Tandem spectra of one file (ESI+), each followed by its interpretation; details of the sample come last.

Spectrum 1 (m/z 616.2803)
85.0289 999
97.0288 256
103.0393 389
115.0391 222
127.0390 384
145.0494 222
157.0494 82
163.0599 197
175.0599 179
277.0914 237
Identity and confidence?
Fragments with one fitting formula: 127.0390 C6H7O3+, 115.0391 C5H7O3+, 103.0393 C4H7O3+, 97.0288 C5H5O2+, 85.0289 C4H5O2+. RT 229 s.

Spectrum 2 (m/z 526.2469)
81.0704 245 C6H9+
83.0860 999 C6H11+
85.0289 322 C4H5O2+
97.0287 202 C5H5O2+
97.1015 190 C7H13+
113.0235 121 C5H5O3+
157.1585 198 C10H21O+
159.0286 177 C6H7O5+
289.0525 239
290.0559 135
Best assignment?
Ion C22H40NO13+, likely [M+NH4]+ of C22H36O13; structure open. A better scan would help confirm this. RT 229 s.

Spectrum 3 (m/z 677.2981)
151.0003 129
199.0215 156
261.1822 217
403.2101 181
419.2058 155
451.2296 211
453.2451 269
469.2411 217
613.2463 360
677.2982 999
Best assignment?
Unassigned. RT 229 s.

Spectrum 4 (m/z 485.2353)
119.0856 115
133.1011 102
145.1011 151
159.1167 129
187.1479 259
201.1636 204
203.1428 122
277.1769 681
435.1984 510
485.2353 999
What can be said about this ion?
Formula candidates: C22H38NaO10+ 0.67. If right, neutral C22H38O10, [M+Na]+. Under C22H38NaO10+: peaks explained: 277.1769 C15H26NaO3+, 203.1428 C14H19O+, 201.1636 C15H21+, 187.1479 C14H19+, 159.1167 C12H15+, 145.1011 C11H13+, 133.1011 C10H13+, 119.0856 C9H11+. RT 229 s.

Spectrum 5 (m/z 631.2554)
233.0264 104 C6H10NaO8+
235.0422 169 C6H12NaO8+
261.1822 276 C15H26NaO2+
419.2029 166
421.2189 137 C21H34NaO7+
423.2363 110 C21H36NaO7+
437.2096 298
439.2297 161 C21H36NaO8+
455.2246 576 C21H36NaO9+
631.2561 999 C27H44NaO15+ precursor
What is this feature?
Ion C27H44NaO15+, likely [M+Na]+ of C27H44O15; structure open. RT 228 s.

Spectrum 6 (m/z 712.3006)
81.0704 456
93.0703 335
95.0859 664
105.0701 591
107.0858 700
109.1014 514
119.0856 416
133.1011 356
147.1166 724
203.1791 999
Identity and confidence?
Formula candidates: C30H50NO18+ 0.80. If right, neutral C30H46O18, [M+NH4]+. Under C30H50NO18+: assigned ions: 203.1791 C15H23+, 147.1166 C11H15+, 133.1011 C10H13+, 119.0856 C9H11+, 109.1014 C8H13+, 107.0858 C8H11+, 105.0701 C8H9+, 95.0859 C7H11+, 93.0703 C7H9+, 81.0704 C6H9+. RT 228 s.

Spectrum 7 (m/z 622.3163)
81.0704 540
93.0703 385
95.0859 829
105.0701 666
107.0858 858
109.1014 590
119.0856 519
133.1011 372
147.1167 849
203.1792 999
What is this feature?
Fragments with one fitting formula: 147.1167 C11H15+, 133.1011 C10H13+, 119.0856 C9H11+, 109.1014 C8H13+, 107.0858 C8H11+, 105.0701 C8H9+, 95.0859 C7H11+, 93.0703 C7H9+, 81.0704 C6H9+. Formula candidates: C39H44NO6+ 0.34. RT 230 s.

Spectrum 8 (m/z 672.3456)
81.0704 296 C6H9+
95.0859 467 C7H11+
105.0701 348 C8H9+
107.0857 427 C8H11+
109.1014 383 C8H13+
119.0856 299 C9H11+
121.1012 181 C9H13+
133.1011 245 C10H13+
147.1166 487 C11H15+
203.1792 999 C15H23+
Which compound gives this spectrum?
Ion formula probably C29H54NO16+. This ion alone may not settle the call. RT 230 s.

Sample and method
Source: Stachytarpheta cayennensis
Instrument: Q Exactive
This injection: material: plant; method: C18 reverse phase, positive mode, Q Exactive; latitude and longitude as deposited: 21.59 N, 157.96 W; extract: methanol-water (4:1)
Study: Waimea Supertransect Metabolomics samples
